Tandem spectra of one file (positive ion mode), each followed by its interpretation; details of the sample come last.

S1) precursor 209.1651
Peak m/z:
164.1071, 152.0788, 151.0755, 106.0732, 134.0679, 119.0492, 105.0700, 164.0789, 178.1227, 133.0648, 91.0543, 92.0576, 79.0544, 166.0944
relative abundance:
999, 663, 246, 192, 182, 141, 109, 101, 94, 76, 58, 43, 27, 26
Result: C12H21N2O+; most likely C12H20N2O as [M+H]+. No structure assigned. tR 0.8 min.

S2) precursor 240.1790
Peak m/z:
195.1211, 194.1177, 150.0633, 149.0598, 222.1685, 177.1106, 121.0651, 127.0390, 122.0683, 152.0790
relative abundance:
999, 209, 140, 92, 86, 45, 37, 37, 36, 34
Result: Ion formula C13H23N2O2+; adduct and structure open. The selected precursor is its M+1 isotope peak. tR 0.7 min.

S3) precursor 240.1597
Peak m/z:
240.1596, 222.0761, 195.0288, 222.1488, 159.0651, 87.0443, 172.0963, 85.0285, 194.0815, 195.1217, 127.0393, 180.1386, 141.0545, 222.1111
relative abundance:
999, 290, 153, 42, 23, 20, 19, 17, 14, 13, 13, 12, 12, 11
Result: Ion formula probably C13H22NO3+. This scan alone may not settle the call. tR 1.3 min.

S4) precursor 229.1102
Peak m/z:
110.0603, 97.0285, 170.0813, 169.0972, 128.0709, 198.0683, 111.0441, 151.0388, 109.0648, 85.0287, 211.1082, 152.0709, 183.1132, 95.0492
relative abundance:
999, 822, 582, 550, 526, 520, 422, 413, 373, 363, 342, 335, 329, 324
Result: Neutral losses: CH5N to 198.0683. By mass alone: 110.0603 C6H8NO+, 109.0648 C7H9O+, 95.0492 C6H7O+. Formula: undetermined. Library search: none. tR 0.7 min.

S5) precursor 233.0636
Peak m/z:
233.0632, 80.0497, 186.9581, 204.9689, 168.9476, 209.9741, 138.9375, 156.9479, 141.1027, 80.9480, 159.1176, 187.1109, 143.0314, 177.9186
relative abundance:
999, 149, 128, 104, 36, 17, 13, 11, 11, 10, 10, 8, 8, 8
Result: By mass alone: 80.0497 C5H6N+. Formula: undetermined. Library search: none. tR 0.6 min.

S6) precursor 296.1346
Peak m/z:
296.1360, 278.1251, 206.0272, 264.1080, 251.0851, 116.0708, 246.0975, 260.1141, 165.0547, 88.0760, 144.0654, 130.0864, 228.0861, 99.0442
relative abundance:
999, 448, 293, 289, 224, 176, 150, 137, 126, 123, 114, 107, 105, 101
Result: Neutral losses: CH4O to 264.1080, 2 H2O to 260.1141, C6H12O6 to 116.0708. By mass alone: 144.0654 C6H10NO3+, 130.0864 C6H12NO2+, 116.0708 C5H10NO2+, 99.0442 C5H7O2+, 88.0760 C4H10NO+. Formula: undetermined. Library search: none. tR 0.7 min.

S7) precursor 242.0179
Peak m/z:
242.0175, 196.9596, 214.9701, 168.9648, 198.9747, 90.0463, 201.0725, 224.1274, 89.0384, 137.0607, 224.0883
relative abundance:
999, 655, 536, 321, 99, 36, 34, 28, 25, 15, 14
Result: Ion formula probably C10H13BrNO+. tR 0.9 min.
Possible structures for C10H14BrNO2 [M+H-H2O]+ (probability): CN(C)Cc1cc(Br)cc(CO)c1O (in silico) (0.12); none of these (0.88)
Peak formulas, by exact mass: 242.0175 = C10H13BrNO+ (precursor); 198.9747 = C8H8BrO+; 196.9596 = C8H6BrO+; 168.9648 = C7H6Br+

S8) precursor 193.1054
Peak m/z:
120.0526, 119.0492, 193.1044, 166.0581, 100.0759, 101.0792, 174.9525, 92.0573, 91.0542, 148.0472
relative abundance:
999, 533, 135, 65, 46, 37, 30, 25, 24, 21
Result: Ion formula C11H14NO2+; adduct and structure open. The selected precursor is its M+1 isotope peak. tR 1.3 min.

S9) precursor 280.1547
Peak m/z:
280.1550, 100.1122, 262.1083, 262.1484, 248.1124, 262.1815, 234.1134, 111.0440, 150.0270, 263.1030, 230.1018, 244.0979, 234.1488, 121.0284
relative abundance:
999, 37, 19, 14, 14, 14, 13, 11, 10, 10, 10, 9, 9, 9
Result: Ion formula C15H22NO4+; adduct and structure open. tR 1.3 min.

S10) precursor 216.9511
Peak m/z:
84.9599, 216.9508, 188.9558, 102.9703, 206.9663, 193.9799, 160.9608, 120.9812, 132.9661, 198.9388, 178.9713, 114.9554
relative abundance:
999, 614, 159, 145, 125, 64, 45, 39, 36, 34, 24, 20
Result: Likely inorganic or metal-containing ion. tR 0.6 min.

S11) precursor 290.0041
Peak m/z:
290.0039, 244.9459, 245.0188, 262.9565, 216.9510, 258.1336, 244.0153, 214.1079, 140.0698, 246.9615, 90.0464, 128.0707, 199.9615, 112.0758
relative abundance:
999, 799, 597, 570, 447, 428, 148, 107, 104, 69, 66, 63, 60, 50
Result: Neutral losses: C2H7N to 244.9459. Formula: undetermined. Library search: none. tR 1.1 min.

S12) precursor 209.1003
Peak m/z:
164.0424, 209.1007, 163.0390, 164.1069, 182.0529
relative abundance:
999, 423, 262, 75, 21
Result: Ion formula C11H14NO3+; adduct and structure open. The selected precursor is its M+1 isotope peak. tR 1.3 min.

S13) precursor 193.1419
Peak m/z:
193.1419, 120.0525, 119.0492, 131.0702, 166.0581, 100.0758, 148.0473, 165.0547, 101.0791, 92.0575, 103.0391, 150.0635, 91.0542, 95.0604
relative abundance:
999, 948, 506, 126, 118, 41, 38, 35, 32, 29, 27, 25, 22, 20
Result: Ion formula C12H18NO+; adduct and structure open. The selected precursor is its M+1 isotope peak. tR 0.7 min.

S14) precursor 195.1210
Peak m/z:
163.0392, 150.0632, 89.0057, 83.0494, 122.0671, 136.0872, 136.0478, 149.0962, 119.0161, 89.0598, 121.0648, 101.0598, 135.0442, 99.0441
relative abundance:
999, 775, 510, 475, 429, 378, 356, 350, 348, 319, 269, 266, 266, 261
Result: Ion formula probably C11H16NO2+. The selected precursor is its M+1 isotope peak. tR 1.1 min.

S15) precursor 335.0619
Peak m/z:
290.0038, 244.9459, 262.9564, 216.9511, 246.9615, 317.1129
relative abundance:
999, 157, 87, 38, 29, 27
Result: Neutral losses: C2H7N to 290.0038. Tentative formulas, best first: C16H16ClN2O2S+, score 0.82. Top candidate: [M+H]+ of C16H15ClN2O2S. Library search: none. tR 1.5 min.

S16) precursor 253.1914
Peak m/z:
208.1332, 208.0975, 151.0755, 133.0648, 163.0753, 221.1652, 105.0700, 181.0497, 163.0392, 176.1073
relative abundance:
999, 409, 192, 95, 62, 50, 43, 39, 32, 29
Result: C14H25N2O2+; most likely C14H24N2O2 as [M+H]+. No structure assigned. This scan alone may not settle the call. tR 0.8 min.
Peak formulas, by exact mass: 221.1652 = C13H21N2O+; 208.1332 = C12H18NO2+; 151.0755 = C9H11O2+; 133.0648 = C9H9O+; 105.0700 = C8H9+

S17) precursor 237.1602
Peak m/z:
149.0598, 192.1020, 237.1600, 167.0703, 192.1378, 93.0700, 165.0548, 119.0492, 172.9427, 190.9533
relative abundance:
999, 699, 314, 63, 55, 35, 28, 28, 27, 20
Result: C13H21N2O2+; most likely C13H20N2O2 as [M+H]+. No structure assigned. Class: Benzene and substituted derivatives. tR 0.8 min.
Possible structures for C13H20N2O2 [M+H]+ (probability): 3,5-bis[(dimethylamino)methyl]-4-hydroxybenzaldehyde, CN(C)Cc1cc(C=O)cc(CN(C)C)c1O (0.24); 3,5-bis[(dimethylamino)methyl]benzoic acid, CN(C)Cc1cc(CN(C)C)cc(C(=O)O)c1 (0.06); none of these (0.70)
Peak formulas, by exact mass: 237.1600 = C13H21N2O2+ (precursor); 192.1378 = C12H18NO+; 192.1020 = C11H14NO2+; 149.0598 = C9H9O2+

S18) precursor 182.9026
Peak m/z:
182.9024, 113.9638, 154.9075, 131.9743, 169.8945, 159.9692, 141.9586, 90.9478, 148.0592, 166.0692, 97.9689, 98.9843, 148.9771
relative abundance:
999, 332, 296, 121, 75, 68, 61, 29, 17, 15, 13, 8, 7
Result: Likely inorganic or metal-containing ion. tR 0.6 min.

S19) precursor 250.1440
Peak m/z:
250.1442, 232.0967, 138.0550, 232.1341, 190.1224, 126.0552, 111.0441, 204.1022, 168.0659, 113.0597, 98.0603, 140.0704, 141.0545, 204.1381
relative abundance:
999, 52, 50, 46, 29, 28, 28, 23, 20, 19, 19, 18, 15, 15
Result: Ion formula C14H20NO3+; adduct and structure open. tR 1.4 min.
Peak formulas, by exact mass: 250.1442 = C14H20NO3+ (precursor); 232.1341 = C14H18NO2+; 204.1381 = C13H18NO+; 204.1022 = C12H14NO2+; 190.1224 = C12H16NO+; 168.0659 = C8H10NO3+; 141.0545 = C7H9O3+; 140.0704 = C7H10NO2+; 138.0550 = C7H8NO2+; 126.0552 = C6H8NO2+; 113.0597 = C6H9O2+; 111.0441 = C6H7O2+; 98.0603 = C5H8NO+

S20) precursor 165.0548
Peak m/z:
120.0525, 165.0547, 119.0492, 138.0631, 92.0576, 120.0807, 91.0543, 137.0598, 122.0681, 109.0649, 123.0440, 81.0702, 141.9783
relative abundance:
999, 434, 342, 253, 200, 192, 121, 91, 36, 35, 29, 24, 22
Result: Neutral losses: CH2O2 to 119.0492, C2H2O3 to 91.0543. By mass alone: 137.0598 C8H9O2+, 91.0543 C7H7+. Formula: undetermined. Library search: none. tR 1.3 min.

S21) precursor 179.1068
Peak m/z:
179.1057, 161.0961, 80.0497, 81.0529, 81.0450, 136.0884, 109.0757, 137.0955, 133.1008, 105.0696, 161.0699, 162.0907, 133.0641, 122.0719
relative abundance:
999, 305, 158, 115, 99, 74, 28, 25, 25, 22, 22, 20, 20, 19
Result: C11H15O2+; most likely C11H14O2 as [M+H]+. No structure assigned. tR 1.0 min.
Peak formulas, by exact mass: 179.1057 = C11H15O2+ (precursor); 161.0961 = C11H13O+; 137.0955 = C9H13O+; 136.0884 = C9H12O+•; 133.1008 = C10H13+; 133.0641 = C9H9O+; 105.0696 = C8H9+

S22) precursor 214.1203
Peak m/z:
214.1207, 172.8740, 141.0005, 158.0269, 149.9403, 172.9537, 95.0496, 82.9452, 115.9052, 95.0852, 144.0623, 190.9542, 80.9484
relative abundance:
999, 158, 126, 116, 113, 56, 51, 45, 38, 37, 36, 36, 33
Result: Likely inorganic or metal-containing ion. This scan alone may not settle the call. tR 0.6 min.

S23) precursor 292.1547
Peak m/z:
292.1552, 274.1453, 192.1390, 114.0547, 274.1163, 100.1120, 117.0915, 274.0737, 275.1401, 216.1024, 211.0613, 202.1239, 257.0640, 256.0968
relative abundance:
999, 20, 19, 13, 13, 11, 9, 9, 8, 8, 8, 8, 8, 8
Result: Ion formula probably C16H22NO4+. tR 1.4 min.

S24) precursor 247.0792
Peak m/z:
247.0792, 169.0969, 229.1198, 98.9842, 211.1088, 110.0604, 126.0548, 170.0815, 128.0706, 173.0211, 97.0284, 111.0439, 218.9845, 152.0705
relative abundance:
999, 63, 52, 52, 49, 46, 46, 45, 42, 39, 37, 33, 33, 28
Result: Ion formula probably C8H16NaO7+. This scan alone may not settle the call. tR 0.7 min.

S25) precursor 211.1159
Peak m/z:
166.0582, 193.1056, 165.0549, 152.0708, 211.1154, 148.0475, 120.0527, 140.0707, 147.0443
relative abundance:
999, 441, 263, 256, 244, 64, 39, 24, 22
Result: Ion formula C11H16NO3+; adduct and structure open. The selected precursor is its M+1 isotope peak. tR 1.5 min.

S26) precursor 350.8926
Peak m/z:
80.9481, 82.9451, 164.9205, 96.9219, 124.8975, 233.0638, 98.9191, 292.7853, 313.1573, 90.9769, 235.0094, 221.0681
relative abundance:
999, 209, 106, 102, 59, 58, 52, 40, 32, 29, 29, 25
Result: Likely inorganic or metal-containing ion. tR 0.6 min.

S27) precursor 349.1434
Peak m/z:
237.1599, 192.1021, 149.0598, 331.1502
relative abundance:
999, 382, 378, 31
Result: Tentative formulas, best first: C14H25N2O6S+, score 0.66. Top candidate: [M+H]+ of C14H24N2O6S. If C14H25N2O6S+: main product ions: 237.1599 C13H21N2O2+, 192.1021 C11H14NO2+, 149.0598 C9H9O2+. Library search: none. tR 0.7 min.

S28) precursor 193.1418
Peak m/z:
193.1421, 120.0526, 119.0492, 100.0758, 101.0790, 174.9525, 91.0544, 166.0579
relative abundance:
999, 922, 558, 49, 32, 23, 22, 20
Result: Ion formula C12H18NO+; adduct and structure open. The selected precursor is its M+1 isotope peak. tR 1.0 min.

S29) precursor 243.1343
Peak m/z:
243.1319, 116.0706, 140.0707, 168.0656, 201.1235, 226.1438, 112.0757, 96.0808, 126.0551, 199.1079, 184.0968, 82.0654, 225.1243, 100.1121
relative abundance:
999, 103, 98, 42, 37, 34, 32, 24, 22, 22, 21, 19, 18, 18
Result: Neutral losses: H2O to 225.1243, C2H2O to 201.1235. By mass alone: 168.0656 C8H10NO3+, 140.0707 C7H10NO2+, 126.0551 C6H8NO2+, 116.0706 C5H10NO2+, 112.0757 C6H10NO+, 100.1121 C6H14N+, 96.0808 C6H10N+, 82.0654 C5H8N+. Formula: undetermined. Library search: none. tR 1.2 min.

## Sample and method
Source given for the study: environmental samples
Acquired on: Q Exactive
Study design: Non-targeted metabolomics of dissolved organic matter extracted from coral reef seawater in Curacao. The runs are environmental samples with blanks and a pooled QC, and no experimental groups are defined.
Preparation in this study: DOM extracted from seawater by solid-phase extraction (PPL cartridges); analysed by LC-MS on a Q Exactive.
Run details: extract: solid-phase extraction (PPL); setting: coral reef; method: Q Exactive LC-MS; material: coral reef seawater dissolved organic matter
Study: DOM - Curacao Coral Reef
Repository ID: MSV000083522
